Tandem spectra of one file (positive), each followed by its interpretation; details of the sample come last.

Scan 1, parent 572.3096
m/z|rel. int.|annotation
237.2217|9999|C16H29O+
311.2585|7348|C19H35O3+
219.2110|5834|C16H27+
121.1013|3403|C9H13+
329.2693|3164|C19H37O4+
135.1165|2793|C10H15+
95.0857|1877|C7H11+
255.2321|1804|C16H31O2+
109.1013|1568|C8H13+
149.1328|1504|C11H17+
123.1168|1452|C9H15+
83.0859|1268|C6H11+
107.0858|1252|C8H11+
81.0701|1238|C6H9+
163.1483|1238|C12H19+
97.1012|1171|C7H13+
137.1324|1155|C10H17+
93.0699|945|C7H9+
201.9249|598|
433.0233|584|
87.0439|576|C4H7O2+
348.9304|576|
379.0444|561|
238.8902|536|
140.0678|532|
264.2401|521|
427.7885|513|
328.3306|498|
ID: Probably SQMG 16:1, C25H46O11S, as [M+NH4]+. Estimated probability 0.78. Retention 597 s.

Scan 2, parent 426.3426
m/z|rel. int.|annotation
89.0598|9999|C4H9O2+
133.0861|5097|C6H13O3+
85.1013|2197|C6H13+
409.3160|2121|C21H45O7+ loss of NH3
344.1351|1881|
177.1126|1231|C8H17O4+
215.2007|1045|C13H27O2+
283.1764|847|C12H27O7+ loss of C9H21N
343.1298|637|
117.0910|475|C6H13O2+
171.1739|455|C11H23O+
ID: Tentatively CCCCCCCCCOCCOCCOCCOCCOCCOCCO (C21H44O7, [M+NH4]+). Likely class: Organooxygen compounds. Estimated probability 0.65. Retention 602 s.
Candidates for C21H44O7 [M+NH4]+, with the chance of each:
CCCCCCCCCOCCOCCOCCOCCOCCOCCO: 0.65
something else: 0.35

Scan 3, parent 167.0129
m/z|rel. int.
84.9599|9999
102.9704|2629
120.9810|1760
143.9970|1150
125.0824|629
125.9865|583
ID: Likely inorganic or metal-containing ion. Estimated probability 0.80. Retention 607 s.

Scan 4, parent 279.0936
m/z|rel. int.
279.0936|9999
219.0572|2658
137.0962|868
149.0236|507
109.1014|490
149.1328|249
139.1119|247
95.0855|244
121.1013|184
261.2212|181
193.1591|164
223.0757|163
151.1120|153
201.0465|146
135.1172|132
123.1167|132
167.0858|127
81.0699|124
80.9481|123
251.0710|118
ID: Ion formula C18H16OP+; adduct and structure open. This scan alone may not settle the call. Retention 615 s.

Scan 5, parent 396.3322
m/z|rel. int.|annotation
89.0599|9999|C4H9O2+
133.0861|6342|C6H13O3+
379.3059|3298|C20H43O6+ loss of NH3
239.1494|2474|C10H23O6+ loss of C10H23N
85.1014|2262|C6H13+
177.1120|1402|C8H17O4+
229.2167|573|
151.0967|570|C6H15O4+
ID: Tentatively 2-[2-[2-[2-(2-decoxyethoxy)ethoxy]ethoxy]ethoxy]ethanol, CCCCCCCCCCOCCOCCOCCOCCOCCO or a related isomer (C20H42O6, [M+NH4]+). Likely class: Organooxygen compounds. Estimated probability 0.51. Retention 623 s.
Candidates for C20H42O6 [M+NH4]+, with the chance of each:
2-[2-[2-[2-(2-decoxyethoxy)ethoxy]ethoxy]ethoxy]ethanol, CCCCCCCCCCOCCOCCOCCOCCOCCO: 0.51
CCCCC(C)CCCCOCCOCCOCCOCCOCCO: 0.06
CCCCCCC(C)CCOCCOCCOCCOCCOCCO: 0.05
CC(C)CCCCCCCOCCOCCOCCOCCOCCO: 0.04
CCCCCC(C)CCCOCCOCCOCCOCCOCCO: 0.04
something else: 0.30

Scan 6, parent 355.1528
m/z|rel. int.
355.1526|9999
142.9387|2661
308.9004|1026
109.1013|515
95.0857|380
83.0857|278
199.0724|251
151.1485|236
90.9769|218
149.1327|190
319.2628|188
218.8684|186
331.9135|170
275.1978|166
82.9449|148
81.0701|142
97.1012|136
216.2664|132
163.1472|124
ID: Ion formula probably C21H23O5+. Possibly formed in the source. Retention 625 s.

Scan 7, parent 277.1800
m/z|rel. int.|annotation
235.1696|9999|C15H23O2+ loss of C2H2O
277.1802|9149|precursor
179.1069|1337|C11H15O2+ loss of C6H10O
ID: C17H25O3+; most likely C17H24O3 as [M+H]+. No structure assigned. Estimated probability 0.74. Retention 627 s.
Candidates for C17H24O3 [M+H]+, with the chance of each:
(3,6-ditert-butyl-2-formylphenyl) acetate, CC(=O)Oc1c(C(C)(C)C)ccc(C(C)(C)C)c1C=O: 0.09
(2,6-ditert-butyl-4-formylphenyl) acetate, CC(=O)Oc1c(C(C)(C)C)cc(C=O)cc1C(C)(C)C: 0.04
CC(=O)OC=C1C=C(C(C)(C)C)C(=O)C(C(C)(C)C)=C1: 0.03
something else: 0.84

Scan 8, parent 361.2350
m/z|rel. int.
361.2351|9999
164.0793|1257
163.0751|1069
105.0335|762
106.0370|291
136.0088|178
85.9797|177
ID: Ion formula probably C20H34NaO4+. Retention 628 s.

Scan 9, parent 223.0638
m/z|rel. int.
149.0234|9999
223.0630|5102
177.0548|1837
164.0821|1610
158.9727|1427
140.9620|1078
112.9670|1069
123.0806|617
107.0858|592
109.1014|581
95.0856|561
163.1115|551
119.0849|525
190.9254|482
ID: Low-mass fragments fit 107.0858 C8H11+, 95.0856 C7H11+. Retention 630 s.

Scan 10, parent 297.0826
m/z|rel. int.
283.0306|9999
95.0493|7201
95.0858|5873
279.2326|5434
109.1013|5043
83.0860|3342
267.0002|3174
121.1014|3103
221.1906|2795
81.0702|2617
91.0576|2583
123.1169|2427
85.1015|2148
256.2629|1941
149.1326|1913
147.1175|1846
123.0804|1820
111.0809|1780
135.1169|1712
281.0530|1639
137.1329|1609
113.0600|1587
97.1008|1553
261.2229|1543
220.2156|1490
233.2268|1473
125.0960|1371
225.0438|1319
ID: Low-mass fragments fit 123.0804 C8H11O+, 95.0858 C7H11+, 95.0493 C6H7O+, 85.1015 C6H13+, 83.0860 C6H11+, 81.0702 C6H9+. Retention 631 s.

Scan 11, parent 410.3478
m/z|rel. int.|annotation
89.0599|9999|
133.0861|5624|
393.3226|2588|C21H45O6+ loss of NH3
85.1013|2267|C6H13+
239.1491|2220|C10H23O6+ loss of C11H25N
177.1128|1418|
99.1171|499|C7H15+
151.0969|494|C6H15O4+
ID: Tentatively 2-[2-[2-[2-(2-undecoxyethoxy)ethoxy]ethoxy]ethoxy]ethanol, CCCCCCCCCCCOCCOCCOCCOCCOCCO or a related isomer (C21H44O6, [M+NH4]+). Likely class: Organooxygen compounds. Estimated probability 0.66. Retention 640 s.
Candidates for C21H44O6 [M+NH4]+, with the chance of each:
2-[2-[2-[2-(2-undecoxyethoxy)ethoxy]ethoxy]ethoxy]ethanol, CCCCCCCCCCCOCCOCCOCCOCCOCCO: 0.66
CC(C)CCCCCCCCOCCOCCOCCOCCOCCO: 0.05
something else: 0.29

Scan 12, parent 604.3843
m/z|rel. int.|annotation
177.1275|9999|C12H17O+ (piece *Cc1cc(C)c(O)c(C(C)(C)C)c1)
263.1646|6645|C16H23O3+ (piece *CCOC(=O)CCc1cc(C)c(O)c(C(C)(C)C)c1)
207.1018|6176|C12H15O3+
87.0442|3606|C4H7O2+
121.0648|1625|C8H9O+
163.0755|1227|C10H11O2+
219.1381|625|C14H19O2+ (piece *C(=O)CCc1cc(C)c(O)c(C(C)(C)C)c1)
ID: [M+NH4]+ of C34H50O8, probably Cc1cc(CCC(=O)OCCOCCOCCOC(=O)CCc2cc(C)c(O)c(C(C)(C)C)c2)cc(C(C)(C)C)c1O. Estimated probability 0.85. Retention 640 s.
Candidates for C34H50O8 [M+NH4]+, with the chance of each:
Cc1cc(CCC(=O)OCCOCCOCCOC(=O)CCc2cc(C)c(O)c(C(C)(C)C)c2)cc(C(C)(C)C)c1O: 0.85
something else: 0.15

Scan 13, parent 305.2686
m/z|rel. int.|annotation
89.0598|9999|
151.0968|2981|C6H15O4+ loss of C11H22
85.1014|1907|C6H13+
133.0861|1691|
287.2368|1075|
217.1595|942|
109.1013|832|C8H13+ loss of C9H24O4
157.1014|709|
107.0704|577|C4H11O3+ loss of C13H26O
161.1325|565|C12H17+ loss of C5H20O4
ID: Tentatively 2-[2-(2-undecoxyethoxy)ethoxy]ethanol, CCCCCCCCCCCOCCOCCOCCO or a related isomer (C17H36O4, [M+H]+). Likely class: Organooxygen compounds. Estimated probability 0.69. Retention 641 s.
Candidates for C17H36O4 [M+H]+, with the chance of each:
2-[2-(2-undecoxyethoxy)ethoxy]ethanol, CCCCCCCCCCCOCCOCCOCCO: 0.69
2-[2-[2-(8-methyldecoxy)ethoxy]ethoxy]ethanol, CCC(C)CCCCCCCOCCOCCOCCO: 0.03
something else: 0.28

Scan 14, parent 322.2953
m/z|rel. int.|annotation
89.0599|9999|
151.0967|7333|C6H15O4+ loss of C11H25N
133.0860|2344|
305.2695|1793|C17H37O4+ loss of NH3
85.1014|1749|C6H13+
107.0704|774|C4H11O3+
ID: Tentatively 2-[2-(2-undecoxyethoxy)ethoxy]ethanol, CCCCCCCCCCCOCCOCCOCCO or a related isomer (C17H36O4, [M+NH4]+). Estimated probability 0.69. Retention 641 s.
Candidates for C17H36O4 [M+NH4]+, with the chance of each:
2-[2-(2-undecoxyethoxy)ethoxy]ethanol, CCCCCCCCCCCOCCOCCOCCO: 0.69
2-[2-[2-(9-methyldecoxy)ethoxy]ethoxy]ethanol, CC(C)CCCCCCCCOCCOCCOCCO: 0.07
something else: 0.24

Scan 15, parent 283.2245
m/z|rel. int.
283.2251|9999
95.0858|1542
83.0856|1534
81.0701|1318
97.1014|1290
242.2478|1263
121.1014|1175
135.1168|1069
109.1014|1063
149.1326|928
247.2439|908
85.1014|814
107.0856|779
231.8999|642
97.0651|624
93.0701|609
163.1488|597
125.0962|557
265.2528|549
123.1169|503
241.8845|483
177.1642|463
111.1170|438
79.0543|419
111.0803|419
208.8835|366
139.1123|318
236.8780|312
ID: Low-mass fragments fit 85.1014 C6H13+, 83.0856 C6H11+, 81.0701 C6H9+, 79.0543 C6H7+. Retention 642 s.

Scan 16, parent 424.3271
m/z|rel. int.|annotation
89.0599|9999|C4H9O2+
133.0861|6777|C6H13O3+
239.1493|3903|C10H23O6+ loss of C11H23NO
379.3066|3244|C20H43O6+ loss of CH3NO
85.1013|2602|C6H13+
177.1125|1194|C8H17O4+
87.9772|1055|
184.8899|837|
424.3216|806|
249.8777|609|
99.1169|572|C7H15+
83.0858|527|C6H11+
229.2167|485|C14H29O2+ loss of C7H17NO5
408.7204|477|
123.0877|471|
266.7056|436|
313.0606|408|
ID: Ion formula probably C21H46NO7+. Estimated probability 0.58. Retention 646 s.
Candidates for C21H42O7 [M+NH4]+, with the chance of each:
CCCCCCCCCCOCCOCCOCCOCCOCCOC=O (in silico): 0.13
something else: 0.87

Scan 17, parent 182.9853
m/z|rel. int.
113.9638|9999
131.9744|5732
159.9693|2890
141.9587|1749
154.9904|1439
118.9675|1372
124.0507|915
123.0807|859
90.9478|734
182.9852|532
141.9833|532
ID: Likely inorganic or metal-containing ion. This scan alone may not settle the call. Estimated probability 0.78. Retention 647 s.

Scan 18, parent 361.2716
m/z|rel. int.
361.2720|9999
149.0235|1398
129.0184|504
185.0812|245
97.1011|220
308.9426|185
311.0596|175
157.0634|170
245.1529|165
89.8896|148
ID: Low-mass fragments fit 129.0184 C5H5O4+, 97.1011 C7H13+. Retention 648 s.

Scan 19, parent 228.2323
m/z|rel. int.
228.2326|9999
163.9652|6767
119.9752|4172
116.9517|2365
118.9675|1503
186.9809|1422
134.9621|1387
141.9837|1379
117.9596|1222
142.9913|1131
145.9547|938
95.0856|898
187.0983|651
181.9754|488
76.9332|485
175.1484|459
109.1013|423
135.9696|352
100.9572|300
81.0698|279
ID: Likely inorganic or metal-containing ion. Estimated probability 0.80. Retention 649 s.

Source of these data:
Source given for the study: environmental samples
Instrument: Q Exactive
Material: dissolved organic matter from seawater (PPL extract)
Extract: solid phase extraction (PPL), methanol
Method: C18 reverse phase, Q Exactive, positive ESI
Title: Lab ETNP 2017 and 2018
Keywords: DOM, marine metabolomes
